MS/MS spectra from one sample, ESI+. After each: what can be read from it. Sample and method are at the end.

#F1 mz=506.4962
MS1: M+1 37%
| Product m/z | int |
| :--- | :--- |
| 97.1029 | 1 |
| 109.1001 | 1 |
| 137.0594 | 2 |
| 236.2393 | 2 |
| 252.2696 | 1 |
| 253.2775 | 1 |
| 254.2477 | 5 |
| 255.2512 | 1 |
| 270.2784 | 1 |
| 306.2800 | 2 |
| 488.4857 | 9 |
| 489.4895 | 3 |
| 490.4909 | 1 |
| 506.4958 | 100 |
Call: Tentative composition C33H64NO2+. Confidence 0.83. Observed at 13.0 min.
Assigned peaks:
- 506.4958 C33H64NO2+ (precursor)
- 488.4857 C33H62NO+ loss of H2O
- 306.2800 C20H36NO+
- 270.2784 C17H36NO+
- 254.2477 C16H32NO+
- 252.2696 C17H34N+
- 236.2393 C16H30N+
- 137.0594 C8H9O2+

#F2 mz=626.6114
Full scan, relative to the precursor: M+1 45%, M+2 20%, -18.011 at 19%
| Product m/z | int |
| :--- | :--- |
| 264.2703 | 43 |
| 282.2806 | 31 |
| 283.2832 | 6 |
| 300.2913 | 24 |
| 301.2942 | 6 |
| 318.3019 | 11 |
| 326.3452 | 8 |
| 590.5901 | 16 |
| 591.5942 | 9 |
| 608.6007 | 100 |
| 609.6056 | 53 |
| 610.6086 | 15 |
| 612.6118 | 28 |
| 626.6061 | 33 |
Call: Likely the lipid Cer 39:0;O3 (C39H79NO4, [M+H]+). Confidence 0.84. Observed at 13.0 min.
Assigned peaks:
- 626.6061 C39H80NO4+ (precursor)
- 608.6007 C39H78NO3+ loss of H2O
- 590.5901 C39H76NO2+ loss of 2 H2O
- 318.3019 C18H40NO3+
- 300.2913 C18H38NO2+
- 282.2806 C18H36NO+
- 264.2703 C18H34N+

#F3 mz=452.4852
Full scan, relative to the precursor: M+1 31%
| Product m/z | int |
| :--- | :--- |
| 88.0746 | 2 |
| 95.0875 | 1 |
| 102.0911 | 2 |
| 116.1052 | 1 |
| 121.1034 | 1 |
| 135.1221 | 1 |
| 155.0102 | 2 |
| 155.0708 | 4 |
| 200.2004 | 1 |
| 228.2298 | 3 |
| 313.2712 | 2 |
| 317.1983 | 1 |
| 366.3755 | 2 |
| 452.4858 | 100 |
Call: Tentative composition C30H62NO+. This scan alone may not settle the call. Observed at 13.0 min.

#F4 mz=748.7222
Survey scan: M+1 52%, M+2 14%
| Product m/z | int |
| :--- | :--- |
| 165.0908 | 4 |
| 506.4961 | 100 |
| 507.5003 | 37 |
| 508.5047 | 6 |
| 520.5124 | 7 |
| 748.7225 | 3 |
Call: Tentative formulas, best first: C48H94NO4+, score 0.82. If C48H94NO4+: fragment formulas: 520.5124 C34H66NO2+, 506.4961 C33H64NO2+, 165.0908 C10H13O2+. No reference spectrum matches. Observed at 13.0 min.

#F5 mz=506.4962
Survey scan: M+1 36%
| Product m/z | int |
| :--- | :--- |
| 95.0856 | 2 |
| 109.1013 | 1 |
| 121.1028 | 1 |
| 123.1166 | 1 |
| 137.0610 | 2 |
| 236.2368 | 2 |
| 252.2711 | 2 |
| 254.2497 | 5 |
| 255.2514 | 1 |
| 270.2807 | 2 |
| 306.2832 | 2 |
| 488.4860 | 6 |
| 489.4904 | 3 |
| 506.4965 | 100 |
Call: Tentative composition C33H64NO2+. Confidence 0.83. Observed at 13.0 min.
Assigned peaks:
- 506.4965 C33H64NO2+ (precursor)
- 488.4860 C33H62NO+ loss of H2O
- 270.2807 C17H36NO+
- 254.2497 C16H32NO+
- 252.2711 C17H34N+
- 236.2368 C16H30N+
- 137.0610 C8H9O2+
- 123.1166 C9H15+
- 109.1013 C8H13+
- 95.0856 C7H11+

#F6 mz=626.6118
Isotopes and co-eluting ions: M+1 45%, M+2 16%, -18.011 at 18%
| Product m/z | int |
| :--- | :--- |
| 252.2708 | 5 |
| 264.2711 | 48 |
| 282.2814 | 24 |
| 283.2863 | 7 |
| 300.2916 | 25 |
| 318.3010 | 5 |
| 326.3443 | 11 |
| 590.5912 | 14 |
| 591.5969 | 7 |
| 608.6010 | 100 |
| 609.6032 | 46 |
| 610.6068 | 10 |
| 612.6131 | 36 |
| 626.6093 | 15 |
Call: Likely the lipid Cer 39:0;O3 (C39H79NO4, [M+H]+). Confidence 0.84. Observed at 13.0 min.
Assigned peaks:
- 626.6093 C39H80NO4+ (precursor)
- 608.6010 C39H78NO3+ loss of H2O
- 590.5912 C39H76NO2+ loss of 2 H2O
- 326.3443 C21H44NO+
- 318.3010 C18H40NO3+
- 300.2916 C18H38NO2+
- 282.2814 C18H36NO+
- 264.2711 C18H34N+
- 252.2708 C17H34N+

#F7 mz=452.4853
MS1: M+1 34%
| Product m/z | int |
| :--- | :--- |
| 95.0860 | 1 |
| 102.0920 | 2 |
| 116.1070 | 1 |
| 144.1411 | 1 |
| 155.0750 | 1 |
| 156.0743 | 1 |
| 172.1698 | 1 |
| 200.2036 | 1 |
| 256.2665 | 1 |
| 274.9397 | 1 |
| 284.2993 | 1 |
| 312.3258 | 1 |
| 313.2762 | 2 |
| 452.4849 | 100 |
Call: Tentative composition C30H62NO+. Observed at 13.0 min.

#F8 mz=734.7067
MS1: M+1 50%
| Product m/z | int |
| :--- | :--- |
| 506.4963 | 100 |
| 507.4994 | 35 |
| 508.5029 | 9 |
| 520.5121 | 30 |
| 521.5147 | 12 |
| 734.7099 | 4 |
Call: Tentative formulas, best first: C47H92NO4+, score 0.83. If C47H92NO4+: fragments: 520.5121 C34H66NO2+, 506.4963 C33H64NO2+. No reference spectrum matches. Observed at 13.0 min.

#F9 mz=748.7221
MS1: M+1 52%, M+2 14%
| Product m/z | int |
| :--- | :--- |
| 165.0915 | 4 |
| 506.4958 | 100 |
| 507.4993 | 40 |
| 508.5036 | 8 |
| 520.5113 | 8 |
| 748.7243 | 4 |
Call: Tentative formulas, best first: C48H94NO4+, score 0.79. If C48H94NO4+: peaks explained: 520.5113 C34H66NO2+, 506.4958 C33H64NO2+. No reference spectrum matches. Observed at 13.0 min.

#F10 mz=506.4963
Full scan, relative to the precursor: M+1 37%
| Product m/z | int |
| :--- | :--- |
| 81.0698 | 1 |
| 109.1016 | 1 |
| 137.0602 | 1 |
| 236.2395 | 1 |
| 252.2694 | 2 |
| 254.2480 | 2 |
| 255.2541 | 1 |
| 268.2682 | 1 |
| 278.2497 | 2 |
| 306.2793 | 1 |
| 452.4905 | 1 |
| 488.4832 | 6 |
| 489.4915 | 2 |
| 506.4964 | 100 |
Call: Tentative composition C33H64NO2+. Confidence 0.83. Observed at 13.0 min.
Assigned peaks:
- 506.4964 C33H64NO2+ (precursor)
- 488.4832 C33H62NO+ loss of H2O
- 306.2793 C20H36NO+
- 278.2497 C18H32NO+
- 254.2480 C16H32NO+
- 252.2694 C17H34N+
- 236.2395 C16H30N+
- 137.0602 C8H9O2+
- 109.1016 C8H13+
- 81.0698 C6H9+

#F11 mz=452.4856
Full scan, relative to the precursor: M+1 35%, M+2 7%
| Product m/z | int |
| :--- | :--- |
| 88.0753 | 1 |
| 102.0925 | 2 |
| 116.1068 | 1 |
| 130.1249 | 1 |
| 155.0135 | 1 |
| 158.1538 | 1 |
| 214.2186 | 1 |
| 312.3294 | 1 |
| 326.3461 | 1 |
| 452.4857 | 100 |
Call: Tentatively N-pentylpentacosanamide, CCCCCCCCCCCCCCCCCCCCCCCCC(=O)NCCCCC or a related isomer (C30H61NO, [M+H]+). Confidence 0.51. Observed at 13.1 min.
Assigned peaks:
- 452.4857 C30H62NO+ (precursor)
- 214.2186 C13H28NO+
- 158.1538 C9H20NO+
- 116.1068 C6H14NO+
- 102.0925 C5H12NO+
- 88.0753 C4H10NO+
Structure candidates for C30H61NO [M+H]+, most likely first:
- 0.29 N-tetradecylhexadecanamide, CCCCCCCCCCCCCCCC(=O)NCCCCCCCCCCCCCC
- 0.25 N-decylicosanamide, CCCCCCCCCCCCCCCCCCCC(=O)NCCCCCCCCCC
- 0.11 N-dodecyloctadecanamide, CCCCCCCCCCCCCCCCCC(=O)NCCCCCCCCCCCC
- 0.11 N-pentylpentacosanamide, CCCCCCCCCCCCCCCCCCCCCCCCC(=O)NCCCCC
- 0.09 N-octadecyldodecanamide, CCCCCCCCCCCCCCCCCCNC(=O)CCCCCCCCCCC
- 0.15 something else

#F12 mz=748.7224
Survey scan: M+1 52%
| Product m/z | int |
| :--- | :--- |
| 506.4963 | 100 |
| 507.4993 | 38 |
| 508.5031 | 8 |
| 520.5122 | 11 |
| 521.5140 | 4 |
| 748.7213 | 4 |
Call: Tentative formulas, best first: C48H94NO4+, score 0.78. If C48H94NO4+: fragments: 520.5122 C34H66NO2+, 506.4963 C33H64NO2+. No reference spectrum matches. Observed at 13.1 min.

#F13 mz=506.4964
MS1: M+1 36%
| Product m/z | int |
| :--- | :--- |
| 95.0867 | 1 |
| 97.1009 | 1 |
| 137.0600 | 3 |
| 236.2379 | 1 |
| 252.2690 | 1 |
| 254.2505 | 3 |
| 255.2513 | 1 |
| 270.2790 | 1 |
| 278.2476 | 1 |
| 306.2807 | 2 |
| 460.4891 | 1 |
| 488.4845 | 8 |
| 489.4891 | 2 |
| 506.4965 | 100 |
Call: Likely the lipid Cer 33:1;O2 (C33H65NO3, [M+H-H2O]+). Confidence 0.74. Observed at 13.1 min.
Assigned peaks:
- 506.4965 C33H64NO2+ (precursor)
- 488.4845 C33H62NO+ loss of H2O
- 460.4891 C32H62N+ loss of CH2O2
- 306.2807 C20H36NO+
- 278.2476 C18H32NO+
- 270.2790 C17H36NO+
- 252.2690 C17H34N+
- 236.2379 C16H30N+
- 137.0600 C8H9O2+
- 97.1009 C7H13+
- 95.0867 C7H11+

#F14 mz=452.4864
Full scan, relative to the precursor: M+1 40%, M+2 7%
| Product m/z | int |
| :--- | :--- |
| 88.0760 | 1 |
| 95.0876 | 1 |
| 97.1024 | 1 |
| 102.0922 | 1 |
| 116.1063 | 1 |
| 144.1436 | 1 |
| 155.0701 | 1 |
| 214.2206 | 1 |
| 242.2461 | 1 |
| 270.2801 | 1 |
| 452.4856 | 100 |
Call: Tentative composition C30H62NO+. This scan alone may not settle the call. Observed at 13.1 min.

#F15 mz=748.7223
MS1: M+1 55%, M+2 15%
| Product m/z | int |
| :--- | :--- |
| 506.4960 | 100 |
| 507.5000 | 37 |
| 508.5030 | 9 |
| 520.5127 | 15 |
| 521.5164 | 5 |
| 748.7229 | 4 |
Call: Tentative formulas, best first: C48H94NO4+, score 0.82. If C48H94NO4+: fragments: 520.5127 C34H66NO2+, 506.4960 C33H64NO2+. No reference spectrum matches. Observed at 13.1 min.

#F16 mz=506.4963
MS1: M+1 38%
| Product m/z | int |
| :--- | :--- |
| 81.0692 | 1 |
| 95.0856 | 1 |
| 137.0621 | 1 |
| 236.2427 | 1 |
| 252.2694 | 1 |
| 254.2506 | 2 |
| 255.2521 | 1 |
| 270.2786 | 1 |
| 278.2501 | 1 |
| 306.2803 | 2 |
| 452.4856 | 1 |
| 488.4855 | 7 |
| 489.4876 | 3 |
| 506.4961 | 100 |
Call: Likely the lipid Cer 33:1;O2 (C33H65NO3, [M+H-H2O]+). Confidence 0.73. Observed at 13.1 min.
Assigned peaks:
- 506.4961 C33H64NO2+ (precursor)
- 488.4855 C33H62NO+ loss of H2O
- 452.4856 C30H62NO+ loss of C3H2O
- 306.2803 C20H36NO+
- 278.2501 C18H32NO+
- 270.2786 C17H36NO+
- 252.2694 C17H34N+
- 95.0856 C7H11+
- 81.0692 C6H9+

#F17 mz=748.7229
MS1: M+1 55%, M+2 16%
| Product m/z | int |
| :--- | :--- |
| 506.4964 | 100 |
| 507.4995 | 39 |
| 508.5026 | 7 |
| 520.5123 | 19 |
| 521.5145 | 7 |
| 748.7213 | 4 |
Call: Tentative formulas, best first: C48H94NO4+, score 0.80. If C48H94NO4+: main product ions: 520.5123 C34H66NO2+, 506.4964 C33H64NO2+. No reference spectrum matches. Observed at 13.1 min.

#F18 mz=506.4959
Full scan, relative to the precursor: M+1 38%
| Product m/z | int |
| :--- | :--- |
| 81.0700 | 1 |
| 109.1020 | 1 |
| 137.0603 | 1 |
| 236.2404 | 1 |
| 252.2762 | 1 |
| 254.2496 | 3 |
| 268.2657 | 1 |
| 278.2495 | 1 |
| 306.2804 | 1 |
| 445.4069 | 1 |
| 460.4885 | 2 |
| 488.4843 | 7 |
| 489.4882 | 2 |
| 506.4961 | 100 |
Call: Likely the lipid Cer 33:1;O2 (C33H65NO3, [M+H-H2O]+). Confidence 0.73. Observed at 13.1 min.
Assigned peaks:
- 506.4961 C33H64NO2+ (precursor)
- 488.4843 C33H62NO+ loss of H2O
- 460.4885 C32H62N+ loss of CH2O2
- 306.2804 C20H36NO+
- 278.2495 C18H32NO+
- 268.2657 C17H34NO+
- 254.2496 C16H32NO+
- 137.0603 C8H9O2+
- 109.1020 C8H13+
- 81.0700 C6H9+

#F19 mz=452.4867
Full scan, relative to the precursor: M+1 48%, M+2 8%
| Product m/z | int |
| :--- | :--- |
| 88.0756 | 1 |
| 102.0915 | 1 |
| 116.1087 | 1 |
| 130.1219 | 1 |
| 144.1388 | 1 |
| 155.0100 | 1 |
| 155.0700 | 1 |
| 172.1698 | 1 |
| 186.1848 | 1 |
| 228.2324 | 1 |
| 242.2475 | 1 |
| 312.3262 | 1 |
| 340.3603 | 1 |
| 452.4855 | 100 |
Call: Tentatively N-hexadecyltetradecanamide, CCCCCCCCCCCCCCCCNC(=O)CCCCCCCCCCCCC or a related isomer (C30H61NO, [M+H]+). Confidence 0.50. Observed at 13.1 min.
Assigned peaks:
- 452.4855 C30H62NO+ (precursor)
- 340.3603 C22H46NO+
- 312.3262 C20H42NO+
- 242.2475 C15H32NO+
- 228.2324 C14H30NO+
- 186.1848 C11H24NO+
- 172.1698 C10H22NO+
- 144.1388 C8H18NO+
- 102.0915 C5H12NO+
- 88.0756 C4H10NO+
Structure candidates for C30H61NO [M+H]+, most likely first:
- 0.16 N-hexadecyltetradecanamide, CCCCCCCCCCCCCCCCNC(=O)CCCCCCCCCCCCC
- 0.13 N-decylicosanamide, CCCCCCCCCCCCCCCCCCCC(=O)NCCCCCCCCCC
- 0.13 N-tetradecylhexadecanamide, CCCCCCCCCCCCCCCC(=O)NCCCCCCCCCCCCCC
- 0.07 N-pentadecylpentadecanamide, CCCCCCCCCCCCCCCNC(=O)CCCCCCCCCCCCCC
- 0.07 N-octyldocosanamide, CCCCCCCCCCCCCCCCCCCCCC(=O)NCCCCCCCC
- 0.44 something else

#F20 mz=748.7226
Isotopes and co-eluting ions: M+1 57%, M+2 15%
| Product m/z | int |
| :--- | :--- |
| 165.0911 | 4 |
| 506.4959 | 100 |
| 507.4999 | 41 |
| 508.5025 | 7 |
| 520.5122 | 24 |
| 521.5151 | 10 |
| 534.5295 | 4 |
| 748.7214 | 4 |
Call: Tentative formulas, best first: C48H94NO4+, score 0.77. If C48H94NO4+: fragment formulas: 534.5295 C35H68NO2+, 520.5122 C34H66NO2+, 506.4959 C33H64NO2+, 165.0911 C10H13O2+. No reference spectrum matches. Observed at 13.2 min.

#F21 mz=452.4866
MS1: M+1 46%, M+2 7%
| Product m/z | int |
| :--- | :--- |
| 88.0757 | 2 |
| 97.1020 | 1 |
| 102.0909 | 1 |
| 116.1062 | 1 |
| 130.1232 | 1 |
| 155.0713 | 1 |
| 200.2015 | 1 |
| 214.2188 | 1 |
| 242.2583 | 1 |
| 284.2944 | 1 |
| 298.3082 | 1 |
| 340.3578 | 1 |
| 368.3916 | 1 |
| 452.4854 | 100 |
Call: Tentative composition C30H62NO+. Confidence 0.51. Observed at 13.2 min.
Assigned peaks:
- 452.4854 C30H62NO+ (precursor)
- 368.3916 C24H50NO+ loss of C6H12
- 340.3578 C22H46NO+
- 284.2944 C18H38NO+
- 200.2015 C12H26NO+
- 130.1232 C7H16NO+
- 102.0909 C5H12NO+
- 97.1020 C7H13+
- 88.0757 C4H10NO+
Structure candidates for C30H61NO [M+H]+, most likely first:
- 0.24 N-octadecyldodecanamide, CCCCCCCCCCCCCCCCCCNC(=O)CCCCCCCCCCC
- 0.09 N-dodecyloctadecanamide, CCCCCCCCCCCCCCCCCC(=O)NCCCCCCCCCCCC
- 0.07 N-tetradecylhexadecanamide, CCCCCCCCCCCCCCCC(=O)NCCCCCCCCCCCCCC
- 0.04 N-octyldocosanamide, CCCCCCCCCCCCCCCCCCCCCC(=O)NCCCCCCCC
- 0.03 N-dodecyl-16-methylheptadecanamide, CCCCCCCCCCCCNC(=O)CCCCCCCCCCCCCCC(C)C
- 0.53 something else

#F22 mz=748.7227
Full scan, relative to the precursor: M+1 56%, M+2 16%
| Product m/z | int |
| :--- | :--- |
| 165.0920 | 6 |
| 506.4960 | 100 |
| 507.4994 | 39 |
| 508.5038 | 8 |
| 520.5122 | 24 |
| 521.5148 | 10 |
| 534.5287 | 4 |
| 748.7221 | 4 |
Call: Tentative formulas, best first: C48H94NO4+, score 0.81. If C48H94NO4+: fragments: 534.5287 C35H68NO2+, 520.5122 C34H66NO2+, 506.4960 C33H64NO2+, 165.0920 C10H13O2+. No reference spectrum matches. Observed at 13.2 min.

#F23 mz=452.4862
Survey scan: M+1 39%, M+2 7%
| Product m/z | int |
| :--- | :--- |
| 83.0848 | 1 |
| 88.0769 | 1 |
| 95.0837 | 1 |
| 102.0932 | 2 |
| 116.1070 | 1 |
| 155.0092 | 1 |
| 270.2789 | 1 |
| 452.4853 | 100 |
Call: Tentative composition C30H62NO+. This scan alone may not settle the call. Observed at 13.2 min.

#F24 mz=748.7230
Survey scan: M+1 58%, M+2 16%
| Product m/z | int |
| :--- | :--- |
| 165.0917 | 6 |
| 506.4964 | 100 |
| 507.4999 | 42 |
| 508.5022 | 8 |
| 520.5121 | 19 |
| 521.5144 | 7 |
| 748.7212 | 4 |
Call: Tentative formulas, best first: C48H94NO4+, score 0.80. If C48H94NO4+: peaks explained: 520.5121 C34H66NO2+, 506.4964 C33H64NO2+, 165.0917 C10H13O2+. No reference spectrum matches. Observed at 13.2 min.

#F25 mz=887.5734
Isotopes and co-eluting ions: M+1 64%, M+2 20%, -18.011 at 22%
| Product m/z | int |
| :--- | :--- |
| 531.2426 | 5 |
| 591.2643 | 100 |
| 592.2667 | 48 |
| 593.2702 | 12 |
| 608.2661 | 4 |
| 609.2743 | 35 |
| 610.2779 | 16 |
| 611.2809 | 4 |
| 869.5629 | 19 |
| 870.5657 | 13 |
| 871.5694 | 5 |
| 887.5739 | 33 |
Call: Tentative composition C55H75N4O6+. This spectrum alone may not be enough to confirm it. Confidence 0.78. Observed at 13.2 min.
Assigned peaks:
- 887.5739 C55H75N4O6+ (precursor)
- 870.5657 C55H74N4O5+•
- 869.5629 C55H73N4O5+ loss of H2O
- 609.2743 C35H37N4O6+
- 591.2643 C35H35N4O5+
- 531.2426 C33H31N4O3+
Structure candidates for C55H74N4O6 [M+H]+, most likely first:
- 0.13 Bacteriochlorophyll B, CC=C1c2cc3[nH]c4c(c3C)C(=O)C(C(=O)OC)c4c3nc(cc4[nH]c(cc(n2)C1C)c(C(C)=O)c4C)C(C)C3CCC(=O)OCC=C(C)CCCC(C)CCCC(C)CCCC(C)C
- 0.04 C=Cc1c2[nH]c(c1C)C=C1NC(=C3c4[nH]c(c(C)c4C(=O)C3C(=O)OC)C=c3[nH]c(c(C=O)c3CC)=C2)C(CCC(=O)OCC=C(C)CCCC(C)CCCC(C)CCCC(C)C)C1C
- 0.03 C=CC1=C(C)C2=NC1=CC1=NC(=CC3=C(C)C4=C(O)C(C(=O)OC)C(=C5NC(=C2)C(C)C5CCC(=O)OCC=C(C)CCCC(C)CCCC(C)CCCC(C)C)C4=N3)C(CC)=C1OC
- 0.80 something else

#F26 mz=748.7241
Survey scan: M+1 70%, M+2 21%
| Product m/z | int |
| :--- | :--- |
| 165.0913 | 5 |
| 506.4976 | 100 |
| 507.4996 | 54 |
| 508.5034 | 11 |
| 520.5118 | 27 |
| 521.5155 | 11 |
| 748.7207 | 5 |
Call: Tentative formulas, best first: C48H94NO4+, score 0.64. If C48H94NO4+: main product ions: 520.5118 C34H66NO2+, 506.4976 C33H64NO2+, 165.0913 C10H13O2+. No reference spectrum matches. Observed at 13.2 min.

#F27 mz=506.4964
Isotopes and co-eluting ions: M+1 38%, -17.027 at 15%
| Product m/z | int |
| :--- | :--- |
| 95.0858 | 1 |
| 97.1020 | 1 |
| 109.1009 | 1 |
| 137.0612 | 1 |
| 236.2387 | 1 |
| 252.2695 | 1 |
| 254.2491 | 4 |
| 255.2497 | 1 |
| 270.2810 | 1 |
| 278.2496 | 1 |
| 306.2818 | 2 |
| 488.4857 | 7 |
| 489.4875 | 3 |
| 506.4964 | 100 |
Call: Likely the lipid Cer 33:1;O2 (C33H65NO3, [M+H-H2O]+). Confidence 0.74. Observed at 13.2 min.
Assigned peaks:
- 506.4964 C33H64NO2+ (precursor)
- 488.4857 C33H62NO+ loss of H2O
- 306.2818 C20H36NO+
- 278.2496 C18H32NO+
- 270.2810 C17H36NO+
- 254.2491 C16H32NO+
- 252.2695 C17H34N+
- 236.2387 C16H30N+
- 137.0612 C8H9O2+
- 109.1009 C8H13+
- 97.1020 C7H13+
- 95.0858 C7H11+

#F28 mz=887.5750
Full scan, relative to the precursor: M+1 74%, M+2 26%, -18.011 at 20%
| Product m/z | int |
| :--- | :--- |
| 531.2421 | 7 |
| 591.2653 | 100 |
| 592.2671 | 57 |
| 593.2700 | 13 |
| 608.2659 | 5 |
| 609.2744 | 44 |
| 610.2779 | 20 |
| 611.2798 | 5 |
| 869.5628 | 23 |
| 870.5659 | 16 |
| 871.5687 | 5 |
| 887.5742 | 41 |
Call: Tentative composition C55H75N4O6+. This spectrum alone may not be enough to confirm it. Confidence 0.73. Observed at 13.3 min.
Assigned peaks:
- 887.5742 C55H75N4O6+ (precursor)
- 870.5659 C55H74N4O5+•
- 869.5628 C55H73N4O5+ loss of H2O
- 609.2744 C35H37N4O6+
- 592.2671 C35H36N4O5+•
- 591.2653 C35H35N4O5+
- 531.2421 C33H31N4O3+
Structure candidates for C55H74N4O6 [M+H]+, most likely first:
- 0.12 Bacteriochlorophyll B, CC=C1c2cc3[nH]c4c(c3C)C(=O)C(C(=O)OC)c4c3nc(cc4[nH]c(cc(n2)C1C)c(C(C)=O)c4C)C(C)C3CCC(=O)OCC=C(C)CCCC(C)CCCC(C)CCCC(C)C
- 0.04 C=Cc1c2[nH]c(c1C)C=C1NC(=C3c4[nH]c(c(C)c4C(=O)C3C(=O)OC)C=c3[nH]c(c(C=O)c3CC)=C2)C(CCC(=O)OCC=C(C)CCCC(C)CCCC(C)CCCC(C)C)C1C
- 0.84 something else

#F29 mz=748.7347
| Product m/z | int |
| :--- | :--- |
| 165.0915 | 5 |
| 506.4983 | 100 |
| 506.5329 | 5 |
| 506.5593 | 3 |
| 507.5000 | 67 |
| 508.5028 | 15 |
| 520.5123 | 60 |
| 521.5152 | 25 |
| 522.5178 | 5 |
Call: Tentative formulas, best first: C47H94N3O3+, score 0.31. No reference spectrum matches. The spectrum may be mixed. Observed at 13.3 min.
